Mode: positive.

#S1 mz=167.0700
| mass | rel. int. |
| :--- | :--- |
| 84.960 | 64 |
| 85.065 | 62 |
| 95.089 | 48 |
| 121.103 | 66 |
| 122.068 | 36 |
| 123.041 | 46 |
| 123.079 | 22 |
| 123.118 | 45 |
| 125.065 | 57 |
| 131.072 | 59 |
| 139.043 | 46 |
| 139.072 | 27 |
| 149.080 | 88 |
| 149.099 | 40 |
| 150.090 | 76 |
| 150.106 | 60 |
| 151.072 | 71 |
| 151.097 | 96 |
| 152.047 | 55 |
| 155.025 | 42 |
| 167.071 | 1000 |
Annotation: Likely formula C9H10O3 ([M+H]+, ion C9H11O3+). Retention 1.5 min.

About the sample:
Study organism: Homo sapiens
MS platform: maXis
Preparation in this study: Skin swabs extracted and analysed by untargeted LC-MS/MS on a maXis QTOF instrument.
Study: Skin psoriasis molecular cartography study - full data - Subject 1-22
Tags: Skin, Psoriasis
